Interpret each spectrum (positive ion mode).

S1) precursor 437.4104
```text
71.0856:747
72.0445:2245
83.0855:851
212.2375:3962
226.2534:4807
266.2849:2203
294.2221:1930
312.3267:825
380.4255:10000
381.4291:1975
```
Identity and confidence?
By mass alone: 83.0855 C6H11+, 72.0445 C3H6NO+, 71.0856 C5H11+. Retention 2259 s.

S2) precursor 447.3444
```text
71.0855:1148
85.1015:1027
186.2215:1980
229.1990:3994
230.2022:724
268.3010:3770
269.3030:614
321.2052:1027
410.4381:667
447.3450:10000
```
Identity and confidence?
Ion formula probably C26H48NaO4+. The call may need more than this one scan. Retention 2267 s.

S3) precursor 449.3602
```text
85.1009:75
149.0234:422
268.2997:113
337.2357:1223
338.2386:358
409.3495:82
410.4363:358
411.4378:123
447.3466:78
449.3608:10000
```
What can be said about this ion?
Ion C26H50NaO4+, likely [M+Na]+ of C26H50O4; structure open. Retention 2246 s.

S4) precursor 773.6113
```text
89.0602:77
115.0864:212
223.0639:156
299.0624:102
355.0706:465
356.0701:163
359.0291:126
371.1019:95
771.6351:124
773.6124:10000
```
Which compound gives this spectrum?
By mass alone: 115.0864 C5H11N2O+, 89.0602 C4H9O2+. Retention 2248 s.

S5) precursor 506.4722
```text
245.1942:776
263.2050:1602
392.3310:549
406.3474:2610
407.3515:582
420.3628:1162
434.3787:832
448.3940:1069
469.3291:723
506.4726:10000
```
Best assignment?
Ion C36H60N+, likely [M+H]+ of C36H59N; structure open. Estimated probability 0.77. Retention 2244 s.
Annotated peaks: 506.4726: precursor | 448.3940: C32H50N+ (loss of C4H10) | 434.3787: C31H48N+ (loss of C5H12) | 420.3628: C30H46N+ (loss of C6H14) | 406.3474: C29H44N+ | 392.3310: C28H42N+

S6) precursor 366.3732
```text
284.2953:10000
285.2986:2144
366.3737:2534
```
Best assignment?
Likely N-cyclohexyloctadecanamide, CCCCCCCCCCCCCCCCCC(=O)NC1CCCCC1 or a close isomer (C24H47NO, [M+H]+). Class: Fatty Acyls. Estimated probability 0.78. Retention 2264 s.
Annotated peaks: 366.3737: precursor | 284.2953: C18H38NO+ (loss of C6H10)
Candidates for C24H47NO [M+H]+, with the chance of each: N-cyclohexyloctadecanamide, CCCCCCCCCCCCCCCCCC(=O)NC1CCCCC1 0.78 | something else 0.22

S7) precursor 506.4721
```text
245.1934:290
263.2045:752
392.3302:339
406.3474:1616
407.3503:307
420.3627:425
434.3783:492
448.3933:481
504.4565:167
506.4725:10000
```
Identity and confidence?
Ion C36H60N+, likely [M+H]+ of C36H59N; structure open. Estimated probability 0.77. Retention 2247 s.
Annotated peaks: 506.4725: precursor | 448.3933: C32H50N+ (loss of C4H10) | 434.3783: C31H48N+ (loss of C5H12) | 420.3627: C30H46N+ (loss of C6H14) | 406.3474: C29H44N+ | 392.3302: C28H42N+

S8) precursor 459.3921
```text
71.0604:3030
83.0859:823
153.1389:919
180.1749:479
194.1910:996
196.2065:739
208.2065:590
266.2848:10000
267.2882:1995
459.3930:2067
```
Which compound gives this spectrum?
By mass alone: 153.1389 C9H17N2+, 83.0859 C6H11+, 71.0604 C3H7N2+. Tentative formulas, best first: C29H51N2O2+ 0.08. Retention 2257 s.

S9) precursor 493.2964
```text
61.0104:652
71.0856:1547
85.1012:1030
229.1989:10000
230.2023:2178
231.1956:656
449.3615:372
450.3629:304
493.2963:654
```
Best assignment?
By mass alone: 85.1012 C6H13+, 71.0856 C5H11+. Retention 2252 s.

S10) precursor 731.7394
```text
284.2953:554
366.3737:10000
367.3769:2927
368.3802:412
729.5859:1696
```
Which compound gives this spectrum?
Ion formula probably C48H95N2O2+. Estimated probability 0.78. Retention 2273 s.
Annotated peaks: 366.3737: C24H48NO+ | 284.2953: C18H38NO+

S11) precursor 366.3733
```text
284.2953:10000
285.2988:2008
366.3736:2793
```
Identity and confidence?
[M+H]+ of C24H47NO; a weak lead is N-cyclohexyloctadecanamide, CCCCCCCCCCCCCCCCCC(=O)NC1CCCCC1 or something close to it. Estimated probability 0.66. Retention 2265 s.
Annotated peaks: 366.3736: precursor | 284.2953: C18H38NO+ (loss of C6H10)
Candidates for C24H47NO [M+H]+, with the chance of each: N-cyclohexyloctadecanamide, CCCCCCCCCCCCCCCCCC(=O)NC1CCCCC1 0.66 | something else 0.34

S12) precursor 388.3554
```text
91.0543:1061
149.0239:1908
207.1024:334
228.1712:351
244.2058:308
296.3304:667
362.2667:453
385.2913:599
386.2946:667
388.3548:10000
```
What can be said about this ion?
Composition C24H47NNaO+; not identified further. Another ion of the same compound would help confirm this. Retention 2272 s.

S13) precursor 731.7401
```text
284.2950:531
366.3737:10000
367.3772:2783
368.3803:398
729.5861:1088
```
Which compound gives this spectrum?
Ion formula probably C48H95N2O2+. Estimated probability 0.78. Retention 2274 s.
Annotated peaks: 366.3737: C24H48NO+ | 284.2950: C18H38NO+

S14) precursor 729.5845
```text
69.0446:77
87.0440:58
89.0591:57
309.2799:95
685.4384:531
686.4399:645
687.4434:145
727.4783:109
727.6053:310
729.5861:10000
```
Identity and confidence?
By mass alone: 87.0440 C4H7O2+, 69.0446 C3H5N2+. Retention 2253 s.

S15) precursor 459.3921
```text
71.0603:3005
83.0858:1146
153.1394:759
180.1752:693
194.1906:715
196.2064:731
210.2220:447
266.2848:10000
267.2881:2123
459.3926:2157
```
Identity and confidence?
By mass alone: 153.1394 C9H17N2+, 83.0858 C6H11+, 71.0603 C3H7N2+. Tentative formulas, best first: C29H51N2O2+ 0.14. Retention 2262 s.

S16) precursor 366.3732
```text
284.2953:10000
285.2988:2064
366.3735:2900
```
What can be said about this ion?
Likely N-cyclohexyloctadecanamide, CCCCCCCCCCCCCCCCCC(=O)NC1CCCCC1 or a close isomer (C24H47NO, [M+H]+). Class: Fatty Acyls. Estimated probability 0.78. Retention 2268 s.
Annotated peaks: 366.3735: precursor | 284.2953: C18H38NO+ (loss of C6H10)
Candidates for C24H47NO [M+H]+, with the chance of each: N-cyclohexyloctadecanamide, CCCCCCCCCCCCCCCCCC(=O)NC1CCCCC1 0.78 | something else 0.22

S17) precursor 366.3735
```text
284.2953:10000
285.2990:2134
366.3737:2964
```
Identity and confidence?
[M+H]+ of C24H47NO; a weak lead is N-cyclohexyloctadecanamide, CCCCCCCCCCCCCCCCCC(=O)NC1CCCCC1 or something close to it. Estimated probability 0.66. Retention 2269 s.
Annotated peaks: 366.3737: precursor | 284.2953: C18H38NO+ (loss of C6H10)
Candidates for C24H47NO [M+H]+, with the chance of each: N-cyclohexyloctadecanamide, CCCCCCCCCCCCCCCCCC(=O)NC1CCCCC1 0.66 | something else 0.34

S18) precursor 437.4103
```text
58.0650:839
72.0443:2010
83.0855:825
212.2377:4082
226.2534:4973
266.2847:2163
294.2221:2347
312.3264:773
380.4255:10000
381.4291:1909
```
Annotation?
By mass alone: 83.0855 C6H11+, 72.0443 C3H6NO+, 58.0650 C3H8N+. Retention 2262 s.

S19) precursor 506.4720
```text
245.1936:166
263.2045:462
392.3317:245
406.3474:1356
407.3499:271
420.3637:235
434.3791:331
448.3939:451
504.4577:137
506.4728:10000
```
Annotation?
Ion C36H60N+, likely [M+H]+ of C36H59N; structure open. Estimated probability 0.77. Retention 2249 s.
Annotated peaks: 506.4728: precursor | 448.3939: C32H50N+ (loss of C4H10) | 434.3791: C31H48N+ (loss of C5H12) | 420.3637: C30H46N+ (loss of C6H14) | 406.3474: C29H44N+ | 392.3317: C28H42N+

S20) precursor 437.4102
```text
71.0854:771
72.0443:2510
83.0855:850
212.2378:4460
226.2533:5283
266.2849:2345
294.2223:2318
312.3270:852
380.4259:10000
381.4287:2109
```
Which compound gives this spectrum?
By mass alone: 83.0855 C6H11+, 72.0443 C3H6NO+, 71.0854 C5H11+. Retention 2260 s.

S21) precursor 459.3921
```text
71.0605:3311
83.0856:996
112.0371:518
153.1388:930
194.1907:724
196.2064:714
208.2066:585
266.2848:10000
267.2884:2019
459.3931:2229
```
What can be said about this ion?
By mass alone: 153.1388 C9H17N2+, 83.0856 C6H11+, 71.0605 C3H7N2+. Retention 2260 s.

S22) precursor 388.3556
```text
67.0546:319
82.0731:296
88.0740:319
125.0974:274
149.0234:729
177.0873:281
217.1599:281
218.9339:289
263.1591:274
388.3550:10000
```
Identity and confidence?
Composition C24H47NNaO+; not identified further. Another ion of the same compound would help confirm this. Retention 2274 s.

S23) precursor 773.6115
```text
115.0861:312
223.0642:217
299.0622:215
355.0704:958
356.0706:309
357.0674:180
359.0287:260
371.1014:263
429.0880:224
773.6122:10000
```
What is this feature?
By mass alone: 115.0861 C5H11N2O+. Retention 2243 s.

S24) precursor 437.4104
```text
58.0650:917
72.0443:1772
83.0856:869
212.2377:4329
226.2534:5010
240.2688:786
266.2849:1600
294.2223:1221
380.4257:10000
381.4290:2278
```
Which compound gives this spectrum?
By mass alone: 83.0856 C6H11+, 72.0443 C3H6NO+, 58.0650 C3H8N+. Retention 2257 s.

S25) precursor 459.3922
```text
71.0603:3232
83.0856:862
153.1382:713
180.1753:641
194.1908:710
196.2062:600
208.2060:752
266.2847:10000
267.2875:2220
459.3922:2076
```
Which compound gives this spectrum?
By mass alone: 153.1382 C9H17N2+, 83.0856 C6H11+, 71.0603 C3H7N2+. Tentative formulas, best first: C29H51N2O2+ 0.19. Retention 2255 s.

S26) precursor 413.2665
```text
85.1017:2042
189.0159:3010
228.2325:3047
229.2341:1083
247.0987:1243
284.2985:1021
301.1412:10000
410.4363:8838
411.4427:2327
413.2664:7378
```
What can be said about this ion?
[M+Na]+ of C24H38O4; a weak lead is Diisooctyl phthalate, CC(C)CCCCCOC(=O)c1ccccc1C(=O)OCCCCCC(C)C or something close to it. Retention 2267 s.

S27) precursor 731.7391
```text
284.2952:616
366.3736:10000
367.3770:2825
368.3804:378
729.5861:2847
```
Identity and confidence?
Ion formula probably C48H95N2O2+. Estimated probability 0.78. Retention 2271 s.
Annotated peaks: 366.3736: C24H48NO+ | 284.2952: C18H38NO+

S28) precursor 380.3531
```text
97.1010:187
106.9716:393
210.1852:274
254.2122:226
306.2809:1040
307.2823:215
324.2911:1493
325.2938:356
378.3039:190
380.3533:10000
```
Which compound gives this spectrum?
Ion C24H46NO2+, likely [M+H]+ of C24H45NO2; structure open. Estimated probability 0.71. Retention 2276 s.
Annotated peaks: 380.3533: precursor | 324.2911: C20H38NO2+ (loss of C4H8) | 306.2809: C20H36NO+ (loss of C4H10O) | 254.2122: C15H28NO2+ | 210.1852: C13H24NO+ | 97.1010: C7H13+

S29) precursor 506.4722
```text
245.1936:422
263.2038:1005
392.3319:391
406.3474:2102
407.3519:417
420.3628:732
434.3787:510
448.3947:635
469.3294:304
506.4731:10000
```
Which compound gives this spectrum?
Ion C36H60N+, likely [M+H]+ of C36H59N; structure open. Estimated probability 0.77. Retention 2245 s.
Annotated peaks: 506.4731: precursor | 448.3947: C32H50N+ (loss of C4H10) | 434.3787: C31H48N+ (loss of C5H12) | 420.3628: C30H46N+ (loss of C6H14) | 406.3474: C29H44N+ | 392.3319: C28H42N+

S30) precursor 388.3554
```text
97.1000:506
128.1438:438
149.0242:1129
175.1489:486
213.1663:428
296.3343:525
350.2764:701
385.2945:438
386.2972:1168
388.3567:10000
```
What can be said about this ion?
Composition C24H47NNaO+; not identified further. Another ion of the same compound would help confirm this. Retention 2271 s.

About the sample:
Mass spectrometer: maXis
Study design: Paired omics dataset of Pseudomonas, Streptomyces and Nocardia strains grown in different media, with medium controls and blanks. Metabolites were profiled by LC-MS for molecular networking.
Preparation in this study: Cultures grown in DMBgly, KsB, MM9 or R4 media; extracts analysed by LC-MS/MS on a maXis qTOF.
Run type: medium control
Medium: KsB
Study: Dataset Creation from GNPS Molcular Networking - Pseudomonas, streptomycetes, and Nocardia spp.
